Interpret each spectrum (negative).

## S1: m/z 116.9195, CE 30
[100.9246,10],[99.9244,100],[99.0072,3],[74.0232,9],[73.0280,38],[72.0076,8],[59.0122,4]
Not annotated. The spectrum may be mixed. It comes off at 12.5 min.

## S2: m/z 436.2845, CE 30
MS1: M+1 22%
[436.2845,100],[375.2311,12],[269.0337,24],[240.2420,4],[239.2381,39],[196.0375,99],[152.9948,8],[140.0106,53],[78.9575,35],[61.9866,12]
The ion is C21H43NO6P-. (p = 1.00). It comes off at 12.5 min.
Peaks:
- 78.9575 O3P-
- 140.0106 C2H7NO4P-
- 152.9948 C3H6O5P-
- 239.2381 C16H31O-
- 375.2311 C19H36O5P- loss of C2H7NO

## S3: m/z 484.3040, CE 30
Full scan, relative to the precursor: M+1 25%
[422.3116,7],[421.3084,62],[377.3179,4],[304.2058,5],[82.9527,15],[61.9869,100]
Candidate ion formulas, none certain: C29H42NO5-, score 0.75. Assuming C29H42NO5-: main product ions: 377.3179 C28H41-, 304.2058 C22H26N-. It comes off at 12.5 min.

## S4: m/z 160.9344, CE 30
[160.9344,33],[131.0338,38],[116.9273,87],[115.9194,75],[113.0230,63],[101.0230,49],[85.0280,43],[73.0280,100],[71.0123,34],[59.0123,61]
Unassigned. The spectrum may be mixed. It comes off at 12.5 min.

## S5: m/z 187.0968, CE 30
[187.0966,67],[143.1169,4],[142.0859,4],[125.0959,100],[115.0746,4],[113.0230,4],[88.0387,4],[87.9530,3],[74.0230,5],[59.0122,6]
Ion C9H15O4-, likely [M-H]- of C9H16O4; structure open. (p = 0.71). It comes off at 12.5 min.
Peaks:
- 59.0122 C2H3O2-
- 125.0959 C8H13O- loss of CH2O3
- 187.0966 C9H15O4- (precursor)

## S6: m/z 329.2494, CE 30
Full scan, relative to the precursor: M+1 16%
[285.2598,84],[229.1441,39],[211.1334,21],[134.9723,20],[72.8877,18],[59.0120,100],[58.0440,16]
Losses from the precursor: CO2 to 285.2598. Low-mass fragments fit 59.0120 C2H3O2-. It comes off at 12.5 min.

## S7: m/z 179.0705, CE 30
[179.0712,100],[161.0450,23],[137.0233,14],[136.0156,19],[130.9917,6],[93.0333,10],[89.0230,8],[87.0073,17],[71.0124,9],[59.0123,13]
Ion C10H11O3-, likely [M-H]- of C10H12O3; structure open. (p = 0.85) The spectrum may be mixed. It comes off at 12.5 min.
Peaks:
- 59.0123 C2H3O2-
- 71.0124 C3H3O2-
- 87.0073 C3H3O3- loss of C7H8
- 89.0230 C3H5O3- loss of C7H6
- 93.0333 C6H5O- loss of C4H6O2
- 137.0233 C7H5O3- loss of C3H6
- 179.0712 C10H11O3- (precursor)
Chance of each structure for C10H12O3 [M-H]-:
- Propylparaben, CCCOC(=O)c1ccc(O)cc1 36%
- Isopropylparaben, CC(C)OC(=O)c1ccc(O)cc1 19%
- other 45%

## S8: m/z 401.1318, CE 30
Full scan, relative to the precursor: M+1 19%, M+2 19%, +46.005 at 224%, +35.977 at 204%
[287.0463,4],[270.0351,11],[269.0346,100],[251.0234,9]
Candidate ion formulas, none certain: C15H21N4O9-, score 0.11. It comes off at 12.5 min.

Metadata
Source: Mus musculus
Instrument: Thermo Q Exactive Orbitrap
This injection: material: kidney; treatment: unilateral ischemia-reperfusion (UIR); strain: C57BL/6; time: day 21 after surgery; method: negative mode; chromatography: Reversed phase; ACQUITY UPLC® HSS T3 column
Title: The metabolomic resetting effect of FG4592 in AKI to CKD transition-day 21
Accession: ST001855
